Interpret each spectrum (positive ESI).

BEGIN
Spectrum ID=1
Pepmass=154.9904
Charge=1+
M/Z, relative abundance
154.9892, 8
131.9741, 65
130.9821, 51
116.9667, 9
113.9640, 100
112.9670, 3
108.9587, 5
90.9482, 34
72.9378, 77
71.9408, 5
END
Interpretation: Reads as inorganic or metal-containing ion. Confidence 0.80. Retention time: 8.4 min.

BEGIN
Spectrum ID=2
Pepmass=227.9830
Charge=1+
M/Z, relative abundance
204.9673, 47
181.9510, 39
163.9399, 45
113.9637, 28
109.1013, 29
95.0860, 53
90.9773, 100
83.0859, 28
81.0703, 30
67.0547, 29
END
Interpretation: Likely iron adduct ion: FeC6H8N2O4+. A better scan would help confirm this. Confidence 0.82. Retention time: 8.2 min.

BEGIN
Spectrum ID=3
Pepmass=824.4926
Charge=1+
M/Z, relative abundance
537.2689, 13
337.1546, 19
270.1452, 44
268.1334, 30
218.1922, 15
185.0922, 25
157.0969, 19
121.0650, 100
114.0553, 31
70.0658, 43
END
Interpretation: Fragments with one fitting formula: 121.0650 C8H9O+, 114.0553 C5H8NO2+. No confident formula. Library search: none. Retention time: 8.3 min.

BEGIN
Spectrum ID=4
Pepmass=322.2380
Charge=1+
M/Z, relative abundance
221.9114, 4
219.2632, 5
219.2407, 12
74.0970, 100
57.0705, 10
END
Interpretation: Likely formula C19H31NO3 ([M+H]+, ion C19H32NO3+). Confidence 0.73. Retention time: 8.1 min.
Peaks:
  57.0705 = C4H9+
  74.0970 = C4H12N+
Structure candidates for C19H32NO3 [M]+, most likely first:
  16% CC[N+](C)(C)CC1C(=O)OC23C(CCC4(C)OC42)C(C)CCC13
  84% something else

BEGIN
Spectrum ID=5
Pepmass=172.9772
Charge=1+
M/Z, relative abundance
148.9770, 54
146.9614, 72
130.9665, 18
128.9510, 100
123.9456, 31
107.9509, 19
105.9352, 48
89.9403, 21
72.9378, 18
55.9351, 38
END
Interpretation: Reads as inorganic or metal-containing ion. Confidence 0.80. Retention time: 8.2 min.

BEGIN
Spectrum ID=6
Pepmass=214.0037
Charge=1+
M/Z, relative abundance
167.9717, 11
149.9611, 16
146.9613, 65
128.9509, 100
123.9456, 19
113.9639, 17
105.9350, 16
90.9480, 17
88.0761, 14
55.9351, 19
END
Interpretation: Reads as inorganic or metal-containing ion. Confidence 0.80. Retention time: 8.3 min.

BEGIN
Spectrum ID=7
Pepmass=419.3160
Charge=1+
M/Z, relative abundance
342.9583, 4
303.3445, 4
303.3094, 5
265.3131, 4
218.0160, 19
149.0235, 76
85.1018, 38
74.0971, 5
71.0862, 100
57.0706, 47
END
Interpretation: Likely formula C26H42O4 ([M+H]+, ion C26H43O4+). Confidence 0.96. Retention time: 8.2 min.
Peaks:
  57.0706 = C4H9+
  71.0862 = C5H11+
  85.1018 = C6H13+
  149.0235 = C8H5O3+
Structure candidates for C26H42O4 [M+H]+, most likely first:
  30% Diisononyl phthalate, CC(C)CCCCCCOC(=O)c1ccccc1C(=O)OCCCCCCC(C)C
  5% Bis(3,5,5-trimethylhexyl) phthalate, CC(CCOC(=O)c1ccccc1C(=O)OCCC(C)CC(C)(C)C)CC(C)(C)C
  3% bis(2,4-dimethylheptyl) benzene-1,2-dicarboxylate, CCCC(C)CC(C)COC(=O)c1ccccc1C(=O)OCC(C)CC(C)CCC
  62% something else

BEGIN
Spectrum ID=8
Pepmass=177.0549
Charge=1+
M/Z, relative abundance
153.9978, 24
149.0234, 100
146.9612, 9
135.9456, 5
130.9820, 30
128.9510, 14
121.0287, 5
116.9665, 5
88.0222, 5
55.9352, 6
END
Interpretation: Tentatively Monoethyl phthalate, CCOC(=O)c1ccccc1C(=O)O (C10H10O4, [M+H-H2O]+). Confidence 0.60. Retention time: 8.2 min.
Peaks:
  121.0287 = C7H5O2+ (loss of C3H4O)
  149.0234 = C8H5O3+ (loss of C2H4)
Structure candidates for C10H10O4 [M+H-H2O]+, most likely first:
  60% Monoethyl phthalate, CCOC(=O)c1ccccc1C(=O)O
  40% something else

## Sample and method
Mass spectrometer: Q Exactive HF
Preparation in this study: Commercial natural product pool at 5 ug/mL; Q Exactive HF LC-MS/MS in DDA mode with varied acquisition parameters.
Method: DDA, isolation window setting 2
Dose: 5 ug/mL
Material: commercial natural products pool
Project: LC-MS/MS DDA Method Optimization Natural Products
